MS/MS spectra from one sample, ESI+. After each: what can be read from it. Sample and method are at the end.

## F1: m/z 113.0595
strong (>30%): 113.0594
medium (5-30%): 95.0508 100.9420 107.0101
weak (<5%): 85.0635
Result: Likely formula C6H8O2 ([M+H]+, ion C6H9O2+). Observed at 2.0 min.

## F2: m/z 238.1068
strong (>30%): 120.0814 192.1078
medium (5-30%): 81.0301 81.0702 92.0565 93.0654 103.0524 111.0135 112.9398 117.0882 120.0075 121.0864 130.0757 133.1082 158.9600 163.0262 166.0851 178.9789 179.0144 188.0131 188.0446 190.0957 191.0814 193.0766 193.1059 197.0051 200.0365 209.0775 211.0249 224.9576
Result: Ion formula C12H16NO4+; adduct and structure open. This scan alone may not settle the call. Much of the strong signal is not assigned to this ion. Observed at 3.3 min.

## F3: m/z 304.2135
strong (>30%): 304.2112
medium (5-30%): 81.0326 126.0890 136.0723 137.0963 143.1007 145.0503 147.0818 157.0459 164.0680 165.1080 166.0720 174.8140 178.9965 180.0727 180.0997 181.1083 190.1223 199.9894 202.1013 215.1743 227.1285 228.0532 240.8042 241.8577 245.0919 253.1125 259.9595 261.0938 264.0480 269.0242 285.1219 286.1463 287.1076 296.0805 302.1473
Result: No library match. No formula scored well. Fragments with one fitting formula: 166.0720 C6H8N5O+, 145.0503 C7H5N4+. Observed at 3.4 min.

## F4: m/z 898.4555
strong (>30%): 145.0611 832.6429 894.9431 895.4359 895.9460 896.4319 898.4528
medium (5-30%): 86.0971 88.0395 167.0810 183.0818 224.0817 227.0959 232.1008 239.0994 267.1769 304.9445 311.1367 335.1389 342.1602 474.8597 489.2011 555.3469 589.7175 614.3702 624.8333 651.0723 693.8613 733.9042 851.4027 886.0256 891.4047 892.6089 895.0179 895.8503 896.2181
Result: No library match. No formula scored well. Fragments with one fitting formula: 167.0810 C8H11N2O2+, 88.0395 C3H6NO2+. Observed at 3.4 min.

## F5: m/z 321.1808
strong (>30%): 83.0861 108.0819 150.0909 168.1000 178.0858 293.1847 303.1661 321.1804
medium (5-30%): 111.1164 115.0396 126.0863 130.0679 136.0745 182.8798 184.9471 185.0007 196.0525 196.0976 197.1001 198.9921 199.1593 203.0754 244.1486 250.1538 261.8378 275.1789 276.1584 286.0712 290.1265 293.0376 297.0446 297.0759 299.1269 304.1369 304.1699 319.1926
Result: Best ion formula, uncertain: C17H25N2O4+. Observed at 4.2 min.

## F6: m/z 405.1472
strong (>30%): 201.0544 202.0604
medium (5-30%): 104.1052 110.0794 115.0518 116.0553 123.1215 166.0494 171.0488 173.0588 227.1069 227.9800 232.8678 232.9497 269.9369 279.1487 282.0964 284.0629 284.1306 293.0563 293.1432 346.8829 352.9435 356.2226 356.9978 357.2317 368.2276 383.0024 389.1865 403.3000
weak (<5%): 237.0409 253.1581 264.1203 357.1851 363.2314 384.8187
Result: Best ion formula, uncertain: C20H25N2O5S+. (p = 0.53). Observed at 4.4 min.
Peaks: m/z 166.0494 C8H8NO3+ | m/z 173.0588 C11H9O2+ | m/z 227.1069 C15H15O2+ | m/z 253.1581 C18H21O+ | m/z 279.1487 C18H19N2O+ | m/z 284.1306 C14H22NO3S+

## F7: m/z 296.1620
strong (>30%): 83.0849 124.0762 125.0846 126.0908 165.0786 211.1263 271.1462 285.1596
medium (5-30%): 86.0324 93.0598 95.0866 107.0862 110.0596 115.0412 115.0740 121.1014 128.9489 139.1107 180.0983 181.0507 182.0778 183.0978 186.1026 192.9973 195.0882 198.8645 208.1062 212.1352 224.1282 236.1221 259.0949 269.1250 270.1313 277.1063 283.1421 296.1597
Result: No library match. No formula scored well. Fragments with one fitting formula: 126.0908 C7H12NO+, 121.1014 C9H13+, 110.0596 C6H8NO+, 83.0849 C6H11+. Observed at 4.5 min.

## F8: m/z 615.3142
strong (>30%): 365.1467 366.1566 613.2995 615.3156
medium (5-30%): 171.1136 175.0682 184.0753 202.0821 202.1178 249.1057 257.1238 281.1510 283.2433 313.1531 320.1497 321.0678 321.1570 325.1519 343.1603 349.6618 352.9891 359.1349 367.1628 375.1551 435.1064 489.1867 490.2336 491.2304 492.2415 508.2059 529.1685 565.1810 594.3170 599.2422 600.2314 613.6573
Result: Best ion formula, uncertain: C33H44N4NaO6+. (p = 0.68). Observed at 4.5 min.
Peaks: m/z 175.0682 C4H12N2NaO4+ | m/z 184.0753 C12H10NO+ | m/z 202.0821 C7H12N3O4+ | m/z 202.1178 C8H16N3O3+ | m/z 249.1057 C7H18N2NaO6+ | m/z 257.1238 C10H17N4O4+ | m/z 281.1510 C17H22NaO2+ | m/z 313.1531 C18H21N2O3+ | m/z 320.1497 C17H22NO5+ | m/z 321.1570 C18H22N2NaO2+ | m/z 325.1519 C17H22N2NaO3+ | m/z 343.1603 C14H23N4O6+ | m/z 365.1467 C19H22N2NaO4+ | m/z 366.1566 C22H21N3NaO+ | m/z 489.1867 C25H28N3NaO6+• | m/z 615.3156 C33H44N4NaO6+ precursor
Chance of each structure for C33H44N4O6 [M+Na]+: Urobilinogen, CCC1=C(C)C(Cc2[nH]c(Cc3[nH]c(CC4NC(=O)C(C)=C4CC)c(C)c3CCC(=O)O)c(CCC(=O)O)c2C)NC1=O, p=0.46 | not listed, p=0.54

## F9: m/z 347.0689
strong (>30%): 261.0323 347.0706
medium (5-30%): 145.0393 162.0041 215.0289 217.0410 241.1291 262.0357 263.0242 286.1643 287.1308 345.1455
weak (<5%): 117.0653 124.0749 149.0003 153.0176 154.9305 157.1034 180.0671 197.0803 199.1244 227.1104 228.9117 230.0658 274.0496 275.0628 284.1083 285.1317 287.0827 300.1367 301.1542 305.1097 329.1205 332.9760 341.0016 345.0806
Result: Tentatively Cc1nc(-c2ccc(OCC(C)C(=O)O)c(C#N)c2)sc1C(=O)O (C16H14N2O5S, [M+H]+). (p = 0.70). Observed at 5.0 min.
Peaks: m/z 145.0393 C8H5N2O+ | m/z 261.0323 C12H9N2O3S+ (C4H6O2 lost) | m/z 347.0706 C16H15N2O5S+ precursor
Chance of each structure for C16H14N2O5S [M+H]+: Cc1nc(-c2ccc(OCC(C)C(=O)O)c(C#N)c2)sc1C(=O)O, p=0.70 | not listed, p=0.30

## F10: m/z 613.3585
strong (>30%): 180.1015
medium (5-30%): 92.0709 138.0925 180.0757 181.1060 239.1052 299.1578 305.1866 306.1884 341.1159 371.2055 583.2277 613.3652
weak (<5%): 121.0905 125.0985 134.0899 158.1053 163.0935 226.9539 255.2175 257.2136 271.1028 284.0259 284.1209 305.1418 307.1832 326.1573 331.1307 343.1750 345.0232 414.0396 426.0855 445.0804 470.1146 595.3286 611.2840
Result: Best ion formula, uncertain: C33H49N4O7+. (p = 0.55). Observed at 5.3 min.
Peaks: m/z 92.0709 C3H10NO2+ | m/z 180.0757 C8H10N3O2+ | m/z 180.1015 C10H14NO2+ | m/z 255.2175 C13H27N4O+ | m/z 271.1028 C10H15N4O5+ | m/z 371.2055 C19H31O7+ | m/z 613.3652 C33H49N4O7+ precursor

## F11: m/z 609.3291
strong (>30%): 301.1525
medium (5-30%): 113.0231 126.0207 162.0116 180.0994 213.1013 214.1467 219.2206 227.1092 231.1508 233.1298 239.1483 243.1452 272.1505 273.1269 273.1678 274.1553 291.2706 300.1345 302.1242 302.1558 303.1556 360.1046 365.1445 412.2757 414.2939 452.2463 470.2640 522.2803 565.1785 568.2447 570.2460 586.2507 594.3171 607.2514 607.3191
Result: Best ion formula, uncertain: C32H49O11+. This ion alone may not settle the call. Much of the strong signal is not assigned to this ion. Observed at 5.6 min.

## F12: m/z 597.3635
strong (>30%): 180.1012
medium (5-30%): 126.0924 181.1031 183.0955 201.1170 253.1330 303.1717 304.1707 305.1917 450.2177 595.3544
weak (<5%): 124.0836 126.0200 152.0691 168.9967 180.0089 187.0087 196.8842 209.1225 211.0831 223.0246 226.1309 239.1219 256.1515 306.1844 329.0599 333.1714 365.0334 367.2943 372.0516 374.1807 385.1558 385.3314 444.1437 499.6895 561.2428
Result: Best ion formula, uncertain: C33H49N4O6+. (p = 0.56). Observed at 6.3 min.
Peaks: m/z 180.1012 C10H14NO2+ | m/z 187.0087 C4H3N4O5+ | m/z 253.1330 C16H17N2O+ | m/z 303.1717 C20H21N3+• | m/z 306.1844 C21H24NO+
Chance of each structure for C33H48N4O6 [M+H]+: Stercobilinogen, CCC1C(=O)NC(Cc2[nH]c(Cc3[nH]c(CC4NC(=O)C(C)C4CC)c(C)c3CCC(=O)O)c(CCC(=O)O)c2C)C1C, p=0.43 | not listed, p=0.57

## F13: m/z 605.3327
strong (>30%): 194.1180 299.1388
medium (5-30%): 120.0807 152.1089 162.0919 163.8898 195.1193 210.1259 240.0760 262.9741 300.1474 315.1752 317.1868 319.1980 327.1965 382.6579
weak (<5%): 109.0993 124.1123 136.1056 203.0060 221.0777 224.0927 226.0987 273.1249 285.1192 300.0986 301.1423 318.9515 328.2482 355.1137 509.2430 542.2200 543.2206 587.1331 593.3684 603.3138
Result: Best ion formula, uncertain: C34H45N4O6+. (p = 0.53). Observed at 6.8 min.
Peaks: m/z 120.0807 C8H10N+ | m/z 124.1123 C8H14N+ | m/z 162.0919 C10H12NO+ | m/z 194.1180 C11H16NO2+ | m/z 240.0760 C13H10N3O2+ | m/z 285.1192 C11H17N4O5+ | m/z 299.1388 C17H19N2O3+ | m/z 328.2482 C18H34NO4+ | m/z 509.2430 C32H33N2O4+ (C2H12N2O2 lost)

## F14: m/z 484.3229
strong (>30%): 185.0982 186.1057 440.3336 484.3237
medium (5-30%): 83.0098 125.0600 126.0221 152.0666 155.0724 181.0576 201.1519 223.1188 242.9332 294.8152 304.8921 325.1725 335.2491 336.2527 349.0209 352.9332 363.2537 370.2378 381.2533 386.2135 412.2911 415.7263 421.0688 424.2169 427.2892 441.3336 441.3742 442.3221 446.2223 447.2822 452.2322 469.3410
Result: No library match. No formula scored well. Mass differences fit CO2 to 440.3336. Observed at 6.9 min.

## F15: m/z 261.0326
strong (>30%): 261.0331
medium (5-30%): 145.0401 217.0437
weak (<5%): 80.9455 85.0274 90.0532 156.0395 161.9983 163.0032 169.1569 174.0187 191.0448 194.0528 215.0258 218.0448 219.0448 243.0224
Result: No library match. No formula scored well. Mass differences fit H2O to 243.0224, CO2 to 217.0437. Observed at 7.0 min.

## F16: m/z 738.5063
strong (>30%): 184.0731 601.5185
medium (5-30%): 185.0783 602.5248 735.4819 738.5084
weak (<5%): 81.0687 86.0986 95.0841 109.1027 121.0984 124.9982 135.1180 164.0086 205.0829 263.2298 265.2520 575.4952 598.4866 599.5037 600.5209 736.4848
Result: Best ion formula, uncertain: C39H74NNaO8P+. (p = 0.77). Observed at 14.4 min.

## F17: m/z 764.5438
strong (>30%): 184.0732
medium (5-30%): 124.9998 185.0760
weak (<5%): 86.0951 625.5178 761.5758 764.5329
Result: Best ion formula, uncertain: C40H79NO10P+. (p = 0.59). Observed at 14.4 min.
Peaks: m/z 124.9998 C2H6O4P+ | m/z 184.0732 C5H15NO4P+

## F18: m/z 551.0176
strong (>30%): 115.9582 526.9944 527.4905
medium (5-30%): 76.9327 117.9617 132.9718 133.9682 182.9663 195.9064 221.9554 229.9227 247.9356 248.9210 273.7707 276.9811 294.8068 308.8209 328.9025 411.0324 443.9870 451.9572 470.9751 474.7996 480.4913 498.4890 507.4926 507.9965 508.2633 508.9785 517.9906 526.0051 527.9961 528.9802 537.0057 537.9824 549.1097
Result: Reads as inorganic or metal-containing ion. (p = 0.65). Observed at 15.0 min.

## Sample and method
Species: Homo sapiens
Acquired on: maXis 4G
Preparation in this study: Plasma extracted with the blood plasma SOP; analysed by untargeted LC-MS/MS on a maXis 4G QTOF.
Material: blood plasma
Clinical group: healthy
Data set: Nobel twin study blood plasma
